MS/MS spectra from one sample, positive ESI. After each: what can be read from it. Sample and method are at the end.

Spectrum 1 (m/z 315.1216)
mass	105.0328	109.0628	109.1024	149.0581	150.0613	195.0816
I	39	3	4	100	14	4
ion	C7H5O+ benzoyl	-	-	C9H9O2+ (*CCOC(=O)c1ccccc1)	-	-
Result: [M+H]+ of C18H18O5, probably Diethylene glycol dibenzoate, O=C(OCCOCCOC(=O)c1ccccc1)c1ccccc1. (p = 0.72). tR 1.1 min.
Structure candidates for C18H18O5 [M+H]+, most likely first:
- Diethylene glycol dibenzoate, O=C(OCCOCCOC(=O)c1ccccc1)c1ccccc1 0.72
- something else 0.28

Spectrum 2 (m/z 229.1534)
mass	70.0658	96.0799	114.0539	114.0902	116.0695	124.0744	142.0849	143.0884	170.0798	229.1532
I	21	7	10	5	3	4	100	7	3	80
ion	-	C6H10N+	C5H8NO2+	C6H12NO+	-	C7H10NO+	C7H12NO2+	-	-	C11H21N2O3+ precursor
Result: Tentatively Tmap, CC(C(=O)N1CCCC1C(=O)[O-])[N+](C)(C)C (C11H21N2O3, [M]+). (p = 0.69). tR 0.4 min.
Structure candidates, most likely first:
- Tmap, CC(C(=O)N1CCCC1C(=O)[O-])[N+](C)(C)C as [M]+ 0.69
- C[N+](C)(C)CCC(=O)N1CCCC1C(=O)O as [M]+ (in silico) 0.03
- something else 0.28

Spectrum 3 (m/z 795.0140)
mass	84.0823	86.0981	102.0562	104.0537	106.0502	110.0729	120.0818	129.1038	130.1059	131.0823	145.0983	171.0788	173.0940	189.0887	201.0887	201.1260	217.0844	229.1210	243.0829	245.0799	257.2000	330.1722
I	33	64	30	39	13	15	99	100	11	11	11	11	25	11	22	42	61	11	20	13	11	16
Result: No annotation. tR 4.4 min.

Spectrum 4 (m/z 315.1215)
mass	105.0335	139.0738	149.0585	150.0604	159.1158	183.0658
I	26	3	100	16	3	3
ion	C7H5O+ benzoyl	-	C9H9O2+ (*CCOC(=O)c1ccccc1)	-	-	-
Result: [M+H]+ of C18H18O5, probably Diethylene glycol dibenzoate, O=C(OCCOCCOC(=O)c1ccccc1)c1ccccc1. (p = 0.72). tR 3.3 min.
Structure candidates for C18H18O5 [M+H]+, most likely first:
- Diethylene glycol dibenzoate, O=C(OCCOCCOC(=O)c1ccccc1)c1ccccc1 0.72
- something else 0.28

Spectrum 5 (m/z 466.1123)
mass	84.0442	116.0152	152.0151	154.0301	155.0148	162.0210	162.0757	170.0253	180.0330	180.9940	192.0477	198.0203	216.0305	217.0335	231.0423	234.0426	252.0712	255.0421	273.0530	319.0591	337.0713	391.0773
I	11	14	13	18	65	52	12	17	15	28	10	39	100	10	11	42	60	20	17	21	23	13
ion	C4H6NO+	C4H6NOS+	C7H6NOS+	C7H8NOS+	C7H7O2S+	C5H8NO3S+	C6H12NO4+	C7H8NO2S+	C8H8N2OS+•	C8H5O3S+	-	C8H8NO3S+	C8H10NO4S+	-	-	-	-	C10H11N2O4S+	-	C11H15N2O7S+	-	C14H19N2O9S+
Result: Likely formula C16H23N3O11S ([M+H]+, ion C16H24N3O11S+). (p = 0.83). tR 0.4 min.

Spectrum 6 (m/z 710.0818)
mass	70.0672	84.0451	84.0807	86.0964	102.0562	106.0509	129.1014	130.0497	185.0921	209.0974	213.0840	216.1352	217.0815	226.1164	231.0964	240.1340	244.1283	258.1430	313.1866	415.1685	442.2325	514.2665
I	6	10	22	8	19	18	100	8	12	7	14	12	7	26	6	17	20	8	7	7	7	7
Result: By mass alone: 130.0497 C5H8NO3+, 86.0964 C5H12N+, 84.0807 C5H10N+. Often a marker: 84.0807 (lysine or pipecolate immonium); isomers are possible. tR 3.1 min.

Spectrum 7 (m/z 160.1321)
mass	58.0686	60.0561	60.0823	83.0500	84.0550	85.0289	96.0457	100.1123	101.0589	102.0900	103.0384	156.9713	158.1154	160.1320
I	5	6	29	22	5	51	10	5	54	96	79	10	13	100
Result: The ion is C8H18NO2+. A better scan would help confirm this. tR 0.3 min.

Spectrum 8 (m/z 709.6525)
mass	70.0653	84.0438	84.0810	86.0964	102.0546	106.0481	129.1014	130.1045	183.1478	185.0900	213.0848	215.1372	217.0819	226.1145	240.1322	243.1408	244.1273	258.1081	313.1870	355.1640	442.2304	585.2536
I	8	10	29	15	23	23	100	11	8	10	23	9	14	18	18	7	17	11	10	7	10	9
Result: By mass alone: 102.0546 C4H8NO2+, 86.0964 C5H12N+, 84.0810 C5H10N+, 84.0438 C4H6NO+, 70.0653 C4H8N+. Often a marker: 86.0964 (leucine or isoleucine immonium), 84.0810 (lysine or pipecolate immonium); isomers are possible. tR 3.1 min.

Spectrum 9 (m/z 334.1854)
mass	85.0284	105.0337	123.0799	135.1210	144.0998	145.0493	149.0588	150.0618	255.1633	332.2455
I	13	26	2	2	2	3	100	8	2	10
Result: By mass alone: 85.0284 C4H5O2+. Candidate ion formulas, none certain: C15H28NO7+ (65% of fragment height). tR 4.1 min.

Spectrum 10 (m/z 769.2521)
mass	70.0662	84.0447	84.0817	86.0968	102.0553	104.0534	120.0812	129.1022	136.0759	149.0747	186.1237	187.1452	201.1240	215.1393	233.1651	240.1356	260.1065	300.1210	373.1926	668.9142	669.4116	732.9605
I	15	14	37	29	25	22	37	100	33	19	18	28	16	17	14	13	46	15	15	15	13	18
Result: By mass alone: 86.0968 C5H12N+, 84.0447 C4H6NO+. Often a marker: 86.0968 (leucine or isoleucine immonium); isomers are possible. tR 4.0 min.

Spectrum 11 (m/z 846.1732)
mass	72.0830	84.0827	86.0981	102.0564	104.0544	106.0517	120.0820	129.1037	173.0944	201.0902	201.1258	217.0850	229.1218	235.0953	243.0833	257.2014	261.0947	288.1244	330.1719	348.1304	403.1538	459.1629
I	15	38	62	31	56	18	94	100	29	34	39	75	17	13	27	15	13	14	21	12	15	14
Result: Not annotated. tR 4.5 min.

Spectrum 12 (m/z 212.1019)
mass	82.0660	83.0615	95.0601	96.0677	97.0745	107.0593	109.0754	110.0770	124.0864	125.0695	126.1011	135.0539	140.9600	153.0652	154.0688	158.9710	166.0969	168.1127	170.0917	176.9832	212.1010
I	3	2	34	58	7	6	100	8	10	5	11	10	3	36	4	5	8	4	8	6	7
ion	-	-	C5H7N2+ (*Cc1cncn1C)	-	C5H9N2+ (*Cc1cncn1C)	C6H7N2+	C6H9N2+	-	C6H10N3+	C6H9N2O+	C6H12N3+	C7H7N2O+	-	C7H9N2O2+ (*C(Cc1cncn1C)C(=O)O)	-	-	C8H12N3O+	-	C7H12N3O2+	-	C9H14N3O3+ precursor
Result: [M+H]+ of C9H13N3O3, probably N-Acetyl-3-methylhistidine, CC(=O)NC(Cc1cncn1C)C(=O)O. (p = 0.78). tR 0.2 min.
Structure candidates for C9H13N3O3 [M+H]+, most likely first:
- N-Acetyl-3-methylhistidine, CC(=O)NC(Cc1cncn1C)C(=O)O 0.78
- N-Acetyl-1-methyl-histidine, CC(=O)NC(Cc1cn(C)cn1)C(=O)O 0.03
- something else 0.19

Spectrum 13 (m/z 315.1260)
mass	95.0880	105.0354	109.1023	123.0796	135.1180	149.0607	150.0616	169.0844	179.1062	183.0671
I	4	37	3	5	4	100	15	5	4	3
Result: Candidate ion formulas, none certain: C16H19N4OS+ (59% of fragment height). tR 3.8 min.

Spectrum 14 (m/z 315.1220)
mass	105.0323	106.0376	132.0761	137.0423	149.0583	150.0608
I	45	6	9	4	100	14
ion	C7H5O+ benzoyl	-	-	-	C9H9O2+ (*CCOC(=O)c1ccccc1)	-
Result: [M+H]+ of C18H18O5, probably Diethylene glycol dibenzoate, O=C(OCCOCCOC(=O)c1ccccc1)c1ccccc1. (p = 0.71). tR 0.6 min.
Structure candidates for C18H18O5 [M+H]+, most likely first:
- Diethylene glycol dibenzoate, O=C(OCCOCCOC(=O)c1ccccc1)c1ccccc1 0.71
- something else 0.29

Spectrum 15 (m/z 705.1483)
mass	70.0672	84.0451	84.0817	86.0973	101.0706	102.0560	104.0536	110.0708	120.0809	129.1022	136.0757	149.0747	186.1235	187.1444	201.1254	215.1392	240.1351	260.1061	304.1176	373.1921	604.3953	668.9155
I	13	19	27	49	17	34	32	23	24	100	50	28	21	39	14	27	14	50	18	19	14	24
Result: By mass alone: 136.0757 C8H10NO+, 101.0706 C4H9N2O+. Often a marker: 136.0757 (tyrosine immonium); isomers are possible. tR 4.0 min.

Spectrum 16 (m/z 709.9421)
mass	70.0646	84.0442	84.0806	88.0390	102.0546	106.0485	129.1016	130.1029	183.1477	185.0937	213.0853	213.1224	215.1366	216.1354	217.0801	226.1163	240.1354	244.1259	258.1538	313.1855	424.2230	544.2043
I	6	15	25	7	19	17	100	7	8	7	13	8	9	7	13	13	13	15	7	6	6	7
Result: By mass alone: 106.0485 C3H8NO3+, 102.0546 C4H8NO2+, 88.0390 C3H6NO2+, 84.0806 C5H10N+, 84.0442 C4H6NO+, 70.0646 C4H8N+. Often a marker: 84.0806 (lysine or pipecolate immonium); isomers are possible. tR 3.1 min.

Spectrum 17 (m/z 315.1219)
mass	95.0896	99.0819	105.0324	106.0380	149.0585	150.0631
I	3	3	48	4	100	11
ion	-	-	C7H5O+ benzoyl	-	C9H9O2+ (*CCOC(=O)c1ccccc1)	-
Result: [M+H]+ of C18H18O5, probably Diethylene glycol dibenzoate, O=C(OCCOCCOC(=O)c1ccccc1)c1ccccc1. (p = 0.71). tR 1.7 min.
Structure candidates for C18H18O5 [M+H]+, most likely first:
- Diethylene glycol dibenzoate, O=C(OCCOCCOC(=O)c1ccccc1)c1ccccc1 0.71
- something else 0.29

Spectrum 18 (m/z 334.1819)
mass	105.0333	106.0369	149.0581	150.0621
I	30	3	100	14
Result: Candidate ion formulas, none certain: C19H28NO2S+ (71% of fragment height). tR 3.3 min.

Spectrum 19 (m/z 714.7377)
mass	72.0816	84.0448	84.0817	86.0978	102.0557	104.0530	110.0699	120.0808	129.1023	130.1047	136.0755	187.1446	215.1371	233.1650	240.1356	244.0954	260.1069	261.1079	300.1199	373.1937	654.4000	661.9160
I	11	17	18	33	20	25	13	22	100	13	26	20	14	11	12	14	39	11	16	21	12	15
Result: By mass alone: 136.0755 C8H10NO+, 110.0699 C5H8N3+. Often a marker: 136.0755 (tyrosine immonium); isomers are possible. tR 4.0 min.

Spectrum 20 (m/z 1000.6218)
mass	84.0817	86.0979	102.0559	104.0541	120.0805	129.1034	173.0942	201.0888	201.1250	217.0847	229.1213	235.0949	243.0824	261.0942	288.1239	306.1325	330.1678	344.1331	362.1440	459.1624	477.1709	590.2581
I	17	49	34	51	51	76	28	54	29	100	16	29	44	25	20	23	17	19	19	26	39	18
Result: Unassigned. tR 4.4 min.

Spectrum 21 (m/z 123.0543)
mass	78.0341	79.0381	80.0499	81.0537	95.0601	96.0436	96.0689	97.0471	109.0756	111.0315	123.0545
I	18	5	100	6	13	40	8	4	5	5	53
ion	C5H4N+	-	C5H6N+	-	C5H7N2+	C5H6NO+	-	-	-	-	C6H7N2O+ precursor
Result: [M+H]+ of C6H6N2O, probably Nicotinamide, NC(=O)c1cccnc1. (p = 0.90). tR 0.3 min.
Structure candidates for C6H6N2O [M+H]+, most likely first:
- Nicotinamide, NC(=O)c1cccnc1 0.90
- something else 0.10

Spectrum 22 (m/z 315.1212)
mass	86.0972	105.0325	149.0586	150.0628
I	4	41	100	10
ion	-	C7H5O+ benzoyl	C9H9O2+ (*CCOC(=O)c1ccccc1)	-
Result: [M+H]+ of C18H18O5, probably Diethylene glycol dibenzoate, O=C(OCCOCCOC(=O)c1ccccc1)c1ccccc1. (p = 0.72). tR 2.7 min.
Structure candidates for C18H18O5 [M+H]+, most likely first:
- Diethylene glycol dibenzoate, O=C(OCCOCCOC(=O)c1ccccc1)c1ccccc1 0.72
- something else 0.28

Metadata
Species: Rattus sp.
MS platform: maXis
Preparation in this study: C18 reversed-phase UHPLC with Bruker maXis Impact, positive polarity LC-MS/MS.
Run details: material: pelvic floor muscle; extract: dilution 1X
Study: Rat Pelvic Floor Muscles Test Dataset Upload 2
Tags: rat, pelvic floor muscles, pregnancy
